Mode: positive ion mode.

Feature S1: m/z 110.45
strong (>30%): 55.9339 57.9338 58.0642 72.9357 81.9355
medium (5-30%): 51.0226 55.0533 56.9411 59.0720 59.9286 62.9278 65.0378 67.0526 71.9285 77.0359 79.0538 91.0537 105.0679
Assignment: Formula: undetermined. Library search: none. RT = 20.9 min

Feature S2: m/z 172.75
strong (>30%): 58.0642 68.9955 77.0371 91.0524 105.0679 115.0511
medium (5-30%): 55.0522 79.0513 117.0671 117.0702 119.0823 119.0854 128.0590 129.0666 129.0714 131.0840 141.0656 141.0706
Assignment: Formula: undetermined. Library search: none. RT = 20.9 min

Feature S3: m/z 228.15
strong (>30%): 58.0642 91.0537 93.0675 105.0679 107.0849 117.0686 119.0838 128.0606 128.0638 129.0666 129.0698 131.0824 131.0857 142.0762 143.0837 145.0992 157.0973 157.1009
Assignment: By mass alone: 129.0698 C10H9+. Formula: undetermined. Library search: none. RT = 20.9 min

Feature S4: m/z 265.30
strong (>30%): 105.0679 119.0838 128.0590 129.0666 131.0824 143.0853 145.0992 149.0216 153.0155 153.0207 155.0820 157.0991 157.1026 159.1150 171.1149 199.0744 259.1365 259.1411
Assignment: Formula: undetermined. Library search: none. RT = 20.9 min

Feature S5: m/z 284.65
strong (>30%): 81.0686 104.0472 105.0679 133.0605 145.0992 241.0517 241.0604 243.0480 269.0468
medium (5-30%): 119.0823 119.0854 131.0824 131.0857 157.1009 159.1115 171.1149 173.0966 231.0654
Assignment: Formula: undetermined. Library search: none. RT = 20.9 min

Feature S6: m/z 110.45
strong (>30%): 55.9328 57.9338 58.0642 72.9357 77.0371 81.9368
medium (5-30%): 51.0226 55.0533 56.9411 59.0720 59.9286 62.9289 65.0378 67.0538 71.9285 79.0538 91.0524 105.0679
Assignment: Formula: undetermined. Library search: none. RT = 20.9 min

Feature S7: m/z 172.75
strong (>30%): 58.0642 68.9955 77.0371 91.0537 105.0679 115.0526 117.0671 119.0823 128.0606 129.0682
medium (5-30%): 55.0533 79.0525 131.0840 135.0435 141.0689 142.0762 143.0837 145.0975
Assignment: Formula: undetermined. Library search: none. RT = 20.9 min

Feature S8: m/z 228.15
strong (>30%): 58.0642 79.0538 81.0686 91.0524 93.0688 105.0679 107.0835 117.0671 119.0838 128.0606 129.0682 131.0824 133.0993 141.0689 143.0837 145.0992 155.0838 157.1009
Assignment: Formula: undetermined. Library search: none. RT = 20.9 min

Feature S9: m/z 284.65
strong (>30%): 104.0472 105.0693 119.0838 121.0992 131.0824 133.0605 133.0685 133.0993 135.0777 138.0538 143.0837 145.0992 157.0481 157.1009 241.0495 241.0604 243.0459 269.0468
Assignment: Formula: undetermined. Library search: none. RT = 20.9 min

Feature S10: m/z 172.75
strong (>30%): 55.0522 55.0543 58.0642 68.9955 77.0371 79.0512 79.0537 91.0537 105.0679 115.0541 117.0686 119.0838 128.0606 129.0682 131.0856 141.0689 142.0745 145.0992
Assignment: Formula: undetermined. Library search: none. RT = 20.9 min

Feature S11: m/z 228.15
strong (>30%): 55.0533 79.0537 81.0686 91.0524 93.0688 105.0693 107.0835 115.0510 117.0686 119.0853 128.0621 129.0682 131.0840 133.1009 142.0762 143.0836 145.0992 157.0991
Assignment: By mass alone: 119.0853 C9H11+. Formula: undetermined. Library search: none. RT = 20.9 min

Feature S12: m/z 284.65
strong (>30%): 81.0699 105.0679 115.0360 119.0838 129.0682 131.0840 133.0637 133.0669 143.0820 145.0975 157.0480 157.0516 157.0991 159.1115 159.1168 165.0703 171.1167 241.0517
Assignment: By mass alone: 81.0699 C6H9+. Formula: undetermined. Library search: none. RT = 20.9 min

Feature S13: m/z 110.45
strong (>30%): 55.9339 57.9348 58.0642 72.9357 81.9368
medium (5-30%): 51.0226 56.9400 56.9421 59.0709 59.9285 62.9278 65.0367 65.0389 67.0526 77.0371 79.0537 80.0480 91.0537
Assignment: Formula: undetermined. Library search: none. RT = 21.0 min

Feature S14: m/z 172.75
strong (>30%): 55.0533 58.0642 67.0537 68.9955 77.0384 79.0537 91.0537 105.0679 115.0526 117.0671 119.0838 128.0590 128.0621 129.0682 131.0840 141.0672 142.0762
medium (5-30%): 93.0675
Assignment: Formula: undetermined. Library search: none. RT = 21.0 min

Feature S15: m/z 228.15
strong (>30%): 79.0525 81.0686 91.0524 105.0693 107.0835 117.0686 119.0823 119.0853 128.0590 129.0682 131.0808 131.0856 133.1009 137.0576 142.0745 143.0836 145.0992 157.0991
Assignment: By mass alone: 119.0853 C9H11+. Formula: undetermined. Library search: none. RT = 21.0 min

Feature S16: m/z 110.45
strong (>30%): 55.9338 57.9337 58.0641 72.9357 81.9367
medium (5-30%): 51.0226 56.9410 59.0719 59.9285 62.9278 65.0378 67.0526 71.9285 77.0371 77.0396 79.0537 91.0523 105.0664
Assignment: Formula: undetermined. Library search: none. RT = 21.0 min

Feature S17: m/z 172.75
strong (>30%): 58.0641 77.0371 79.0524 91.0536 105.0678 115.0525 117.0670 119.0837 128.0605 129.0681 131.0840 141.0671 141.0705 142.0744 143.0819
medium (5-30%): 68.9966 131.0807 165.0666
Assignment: Formula: undetermined. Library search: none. RT = 21.0 min

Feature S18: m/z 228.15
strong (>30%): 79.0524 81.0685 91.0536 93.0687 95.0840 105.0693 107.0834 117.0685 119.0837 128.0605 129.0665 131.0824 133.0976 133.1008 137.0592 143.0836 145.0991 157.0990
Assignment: Formula: undetermined. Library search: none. RT = 21.0 min

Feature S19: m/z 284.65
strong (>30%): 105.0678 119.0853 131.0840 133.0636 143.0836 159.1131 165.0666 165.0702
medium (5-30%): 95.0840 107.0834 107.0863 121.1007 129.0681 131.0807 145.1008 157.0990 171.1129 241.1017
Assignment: Formula: undetermined. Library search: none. RT = 21.0 min

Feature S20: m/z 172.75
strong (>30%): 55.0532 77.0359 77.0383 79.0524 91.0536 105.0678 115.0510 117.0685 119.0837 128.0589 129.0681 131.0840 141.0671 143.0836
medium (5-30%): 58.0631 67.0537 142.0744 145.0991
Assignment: Formula: undetermined. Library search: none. RT = 21.0 min

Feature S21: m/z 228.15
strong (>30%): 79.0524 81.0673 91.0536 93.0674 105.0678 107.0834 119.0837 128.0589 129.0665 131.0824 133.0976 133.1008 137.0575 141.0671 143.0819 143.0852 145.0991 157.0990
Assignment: Formula: undetermined. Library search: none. RT = 21.0 min

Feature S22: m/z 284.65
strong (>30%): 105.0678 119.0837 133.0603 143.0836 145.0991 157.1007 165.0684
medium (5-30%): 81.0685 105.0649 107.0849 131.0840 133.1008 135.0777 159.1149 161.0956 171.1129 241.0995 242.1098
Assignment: Formula: undetermined. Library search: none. RT = 21.0 min

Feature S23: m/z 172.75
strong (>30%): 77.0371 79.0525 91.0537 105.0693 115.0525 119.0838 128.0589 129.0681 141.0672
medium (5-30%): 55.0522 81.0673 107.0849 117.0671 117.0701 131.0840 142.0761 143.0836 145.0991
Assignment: Formula: undetermined. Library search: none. RT = 21.0 min

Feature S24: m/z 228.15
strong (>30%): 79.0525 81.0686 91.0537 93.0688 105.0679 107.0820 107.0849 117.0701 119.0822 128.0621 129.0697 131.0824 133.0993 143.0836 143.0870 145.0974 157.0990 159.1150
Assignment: By mass alone: 129.0697 C10H9+, 117.0701 C9H9+, 107.0820 C3H11N2O2+. Formula: undetermined. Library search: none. RT = 21.0 min

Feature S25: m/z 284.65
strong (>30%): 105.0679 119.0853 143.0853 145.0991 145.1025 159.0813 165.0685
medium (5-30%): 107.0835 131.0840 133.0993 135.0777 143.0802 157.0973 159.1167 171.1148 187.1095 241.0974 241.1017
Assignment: Formula: undetermined. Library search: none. RT = 21.0 min

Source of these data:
Source given for the study: Water
Study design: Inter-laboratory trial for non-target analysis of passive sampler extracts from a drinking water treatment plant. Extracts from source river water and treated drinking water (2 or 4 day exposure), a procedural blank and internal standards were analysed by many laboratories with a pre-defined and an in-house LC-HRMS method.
Method: in-house method, reversed-phase LC-HRMS
Material: river water passive sampler extract
Accession: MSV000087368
